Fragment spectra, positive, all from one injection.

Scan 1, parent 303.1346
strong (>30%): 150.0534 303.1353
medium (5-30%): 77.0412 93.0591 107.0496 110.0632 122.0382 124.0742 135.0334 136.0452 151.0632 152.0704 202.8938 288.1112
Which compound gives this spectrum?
Likely formula C16H18N2O4 ([M+H]+, ion C16H19N2O4+). Retention 5.3 min.

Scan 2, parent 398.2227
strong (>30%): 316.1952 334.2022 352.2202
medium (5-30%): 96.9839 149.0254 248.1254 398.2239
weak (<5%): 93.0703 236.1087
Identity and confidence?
No confident match or formula. Retention 5.3 min.

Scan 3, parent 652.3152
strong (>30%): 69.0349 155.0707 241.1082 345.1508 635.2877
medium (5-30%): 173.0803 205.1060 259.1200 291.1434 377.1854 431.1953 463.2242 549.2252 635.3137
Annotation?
Best ion formula, uncertain: C29H50NO15+. Class: Carboxylic acids and derivatives. A better scan would help confirm this. Estimated probability 0.75. Retention 5.4 min.
Peak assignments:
- 635.2877 = C29H47O15+
- 431.1953 = C20H31O10+
- 345.1508 = C23H21O3+
- 291.1434 = C13H23O7+
- 259.1200 = C12H19O6+
- 241.1082 = C12H17O5+
- 205.1060 = C9H17O5+
- 173.0803 = C8H13O4+
- 155.0707 = C8H11O3+
- 69.0349 = C4H5O+

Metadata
Source given for the study: unidentified soil organisms
Mass spectrometer: TripleTOF 5600
Sample: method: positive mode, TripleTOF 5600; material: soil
Dataset: Nitrogen deposition soil samples
Accession: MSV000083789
